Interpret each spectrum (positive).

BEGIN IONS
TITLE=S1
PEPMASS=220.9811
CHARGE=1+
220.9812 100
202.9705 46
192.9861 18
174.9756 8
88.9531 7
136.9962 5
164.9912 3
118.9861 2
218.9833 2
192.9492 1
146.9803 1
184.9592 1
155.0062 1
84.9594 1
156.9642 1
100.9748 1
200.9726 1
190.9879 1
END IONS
Reads as inorganic or metal-containing ion. (p = 0.80). Eluted at 0.5 min.

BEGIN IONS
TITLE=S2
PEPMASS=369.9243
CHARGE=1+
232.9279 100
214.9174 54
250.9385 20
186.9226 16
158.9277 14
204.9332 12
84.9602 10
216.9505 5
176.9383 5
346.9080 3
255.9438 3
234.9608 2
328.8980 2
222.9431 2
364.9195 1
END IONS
Reads as inorganic or metal-containing ion. (p = 0.80). Eluted at 0.5 min.

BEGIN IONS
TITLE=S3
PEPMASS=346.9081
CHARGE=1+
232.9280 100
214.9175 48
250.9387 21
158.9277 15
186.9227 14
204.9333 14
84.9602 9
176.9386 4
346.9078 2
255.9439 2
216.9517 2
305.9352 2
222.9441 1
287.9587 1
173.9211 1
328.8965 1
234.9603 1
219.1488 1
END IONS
Reads as inorganic or metal-containing ion. (p = 0.80). Eluted at 0.5 min.

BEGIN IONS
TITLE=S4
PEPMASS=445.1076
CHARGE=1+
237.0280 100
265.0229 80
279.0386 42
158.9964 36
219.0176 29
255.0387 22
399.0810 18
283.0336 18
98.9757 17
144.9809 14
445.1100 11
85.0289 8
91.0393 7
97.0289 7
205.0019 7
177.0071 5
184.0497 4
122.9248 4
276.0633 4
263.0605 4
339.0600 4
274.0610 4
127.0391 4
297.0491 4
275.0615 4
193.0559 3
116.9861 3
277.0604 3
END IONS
Fragments with one fitting formula: 97.0289 C5H5O2+, 91.0393 C3H7O3+, 85.0289 C4H5O2+. Eluted at 0.6 min.

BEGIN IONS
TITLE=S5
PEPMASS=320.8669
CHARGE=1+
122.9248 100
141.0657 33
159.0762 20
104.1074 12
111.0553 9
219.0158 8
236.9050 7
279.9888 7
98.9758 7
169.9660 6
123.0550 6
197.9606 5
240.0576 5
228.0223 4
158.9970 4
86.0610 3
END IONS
Fragments with one fitting formula: 111.0553 C5H7N2O+, 104.1074 C5H14NO+. Eluted at 0.6 min.

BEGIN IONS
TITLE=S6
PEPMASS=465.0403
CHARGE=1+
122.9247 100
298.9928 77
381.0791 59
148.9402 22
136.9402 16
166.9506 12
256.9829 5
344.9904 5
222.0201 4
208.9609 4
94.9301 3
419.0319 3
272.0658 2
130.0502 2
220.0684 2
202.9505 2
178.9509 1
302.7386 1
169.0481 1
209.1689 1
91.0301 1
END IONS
Reads as inorganic or metal-containing ion. (p = 0.80). Eluted at 0.6 min.

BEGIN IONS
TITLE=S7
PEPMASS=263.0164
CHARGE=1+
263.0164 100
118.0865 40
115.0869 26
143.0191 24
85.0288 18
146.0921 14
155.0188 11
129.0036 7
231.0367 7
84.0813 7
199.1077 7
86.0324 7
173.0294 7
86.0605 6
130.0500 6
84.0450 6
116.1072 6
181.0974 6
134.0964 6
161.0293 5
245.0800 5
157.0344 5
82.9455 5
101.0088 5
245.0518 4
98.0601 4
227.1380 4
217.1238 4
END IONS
Fragments with one fitting formula: 130.0500 C5H8NO3+, 86.0605 C4H8NO+, 85.0288 C4H5O2+. Eluted at 0.6 min.

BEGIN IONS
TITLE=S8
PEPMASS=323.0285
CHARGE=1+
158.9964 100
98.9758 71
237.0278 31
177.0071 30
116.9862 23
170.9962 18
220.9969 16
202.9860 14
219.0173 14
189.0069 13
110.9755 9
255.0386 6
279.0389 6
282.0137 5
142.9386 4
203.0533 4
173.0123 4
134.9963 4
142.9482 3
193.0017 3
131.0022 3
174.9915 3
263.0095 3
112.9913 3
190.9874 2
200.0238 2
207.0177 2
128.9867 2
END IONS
Reads as calcium adduct ion (CaC9H15O10+). (p = 0.56). Eluted at 0.7 min.

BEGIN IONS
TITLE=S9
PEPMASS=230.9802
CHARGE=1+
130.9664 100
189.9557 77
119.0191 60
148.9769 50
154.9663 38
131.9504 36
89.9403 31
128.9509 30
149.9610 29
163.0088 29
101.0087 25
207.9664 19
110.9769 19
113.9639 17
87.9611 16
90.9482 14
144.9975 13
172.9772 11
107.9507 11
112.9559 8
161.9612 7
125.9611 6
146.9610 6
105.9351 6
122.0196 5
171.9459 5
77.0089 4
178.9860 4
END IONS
Reads as inorganic or metal-containing ion. (p = 0.80). Eluted at 0.8 min.

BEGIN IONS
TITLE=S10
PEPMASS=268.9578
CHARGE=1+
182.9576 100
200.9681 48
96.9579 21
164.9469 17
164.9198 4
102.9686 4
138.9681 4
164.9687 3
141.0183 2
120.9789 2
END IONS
Reads as inorganic or metal-containing ion. (p = 0.65). Eluted at 0.8 min.

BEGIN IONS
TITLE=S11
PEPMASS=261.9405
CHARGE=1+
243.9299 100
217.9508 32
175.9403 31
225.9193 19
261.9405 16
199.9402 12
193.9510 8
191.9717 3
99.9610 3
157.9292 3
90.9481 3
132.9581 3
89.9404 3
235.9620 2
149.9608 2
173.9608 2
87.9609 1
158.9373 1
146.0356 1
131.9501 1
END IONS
Reads as inorganic or metal-containing ion. (p = 0.80). Eluted at 0.8 min.

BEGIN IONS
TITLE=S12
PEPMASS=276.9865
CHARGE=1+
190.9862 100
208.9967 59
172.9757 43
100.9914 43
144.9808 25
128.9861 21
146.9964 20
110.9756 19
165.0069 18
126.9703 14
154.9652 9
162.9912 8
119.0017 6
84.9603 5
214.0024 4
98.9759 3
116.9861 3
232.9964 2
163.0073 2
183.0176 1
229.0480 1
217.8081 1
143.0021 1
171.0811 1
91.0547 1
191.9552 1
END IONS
Reads as calcium adduct ion (CaC7H9O9+). (p = 0.84). Eluted at 0.8 min.

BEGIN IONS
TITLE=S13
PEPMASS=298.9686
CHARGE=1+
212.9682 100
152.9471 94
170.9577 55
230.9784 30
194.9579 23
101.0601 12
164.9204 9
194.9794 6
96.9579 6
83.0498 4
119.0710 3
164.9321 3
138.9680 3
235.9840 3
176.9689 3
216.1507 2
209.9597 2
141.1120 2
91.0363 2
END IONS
Reads as inorganic or metal-containing ion. (p = 0.80). Eluted at 0.8 min.

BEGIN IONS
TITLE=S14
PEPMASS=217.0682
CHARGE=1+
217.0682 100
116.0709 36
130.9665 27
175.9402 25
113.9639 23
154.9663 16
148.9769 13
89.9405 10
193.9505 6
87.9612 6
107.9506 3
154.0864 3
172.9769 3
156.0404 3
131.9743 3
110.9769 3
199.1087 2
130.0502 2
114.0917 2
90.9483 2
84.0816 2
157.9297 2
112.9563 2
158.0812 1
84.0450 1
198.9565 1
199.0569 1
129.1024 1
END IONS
Tentative composition C7H14NaO6+. A better scan would help confirm this. Some main peaks are unassigned, so the spectrum may be mixed. Eluted at 0.8 min.

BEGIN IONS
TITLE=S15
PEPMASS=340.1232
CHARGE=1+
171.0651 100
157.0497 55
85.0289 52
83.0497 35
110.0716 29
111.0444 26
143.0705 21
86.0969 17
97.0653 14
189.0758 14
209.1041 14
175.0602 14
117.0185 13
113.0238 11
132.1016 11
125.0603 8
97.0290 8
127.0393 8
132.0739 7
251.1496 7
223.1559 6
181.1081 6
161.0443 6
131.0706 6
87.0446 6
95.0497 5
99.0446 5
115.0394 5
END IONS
Peaks explained: 171.0651 C8H11O4+, 157.0497 C7H9O4+, 85.0289 C4H5O2+, 83.0497 C5H7O+. Likely formula C12H18O10 ([M+NH4]+, ion C12H22NO10+). (p = 0.73). Eluted at 0.8 min.
Chance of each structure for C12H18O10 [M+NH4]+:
  17% Lepidimoic acid, CC1OC(O)C(OC2OC(C(=O)O)=CC(O)C2O)C(O)C1O
  3% CC(O)C(O)C(O)C(C=O)OC1OC(C(=O)O)=CC(O)C1O
  80% none of these

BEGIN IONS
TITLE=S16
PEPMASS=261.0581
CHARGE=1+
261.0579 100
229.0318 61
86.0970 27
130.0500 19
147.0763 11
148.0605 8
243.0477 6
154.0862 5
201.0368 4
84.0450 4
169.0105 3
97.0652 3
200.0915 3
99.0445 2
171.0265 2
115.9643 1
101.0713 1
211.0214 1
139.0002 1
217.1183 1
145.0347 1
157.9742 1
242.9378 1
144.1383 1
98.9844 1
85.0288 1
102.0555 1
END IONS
Precursor loses H2O to 243.0477, CH4O to 229.0318. Fragments with one fitting formula: 130.0500 C5H8NO3+, 97.0652 C6H9O+. Eluted at 0.8 min.

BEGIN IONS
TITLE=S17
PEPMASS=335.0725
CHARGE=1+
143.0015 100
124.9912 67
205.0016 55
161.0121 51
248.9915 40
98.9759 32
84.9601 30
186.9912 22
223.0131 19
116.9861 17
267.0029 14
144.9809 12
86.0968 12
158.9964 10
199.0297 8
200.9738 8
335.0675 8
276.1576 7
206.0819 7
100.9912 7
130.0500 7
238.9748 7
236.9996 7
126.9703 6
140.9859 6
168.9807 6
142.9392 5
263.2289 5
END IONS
Reads as calcium adduct ion (CaC5H19N4O10+). (p = 0.55). Eluted at 0.8 min.

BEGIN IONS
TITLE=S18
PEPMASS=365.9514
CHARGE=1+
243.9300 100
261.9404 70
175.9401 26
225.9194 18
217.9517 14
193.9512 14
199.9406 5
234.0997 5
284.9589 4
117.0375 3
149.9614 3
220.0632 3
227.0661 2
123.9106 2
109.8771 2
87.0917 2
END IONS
Reads as inorganic or metal-containing ion. (p = 0.65). Eluted at 0.8 min.

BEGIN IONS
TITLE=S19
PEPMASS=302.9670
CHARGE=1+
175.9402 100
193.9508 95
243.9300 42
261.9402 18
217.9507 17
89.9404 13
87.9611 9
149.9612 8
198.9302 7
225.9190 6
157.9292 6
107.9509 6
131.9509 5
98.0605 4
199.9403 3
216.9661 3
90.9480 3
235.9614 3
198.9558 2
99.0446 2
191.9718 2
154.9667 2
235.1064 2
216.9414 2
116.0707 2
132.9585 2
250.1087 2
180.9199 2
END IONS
Reads as inorganic or metal-containing ion. (p = 0.80). Eluted at 0.8 min.

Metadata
Organism: Stachytarpheta cayennensis
Acquired on: Q Exactive
Extract: methanol-water (4:1)
Method: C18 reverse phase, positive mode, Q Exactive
Material: plant
Latitude and longitude as deposited: 21.63 N, 158.04 W
Study: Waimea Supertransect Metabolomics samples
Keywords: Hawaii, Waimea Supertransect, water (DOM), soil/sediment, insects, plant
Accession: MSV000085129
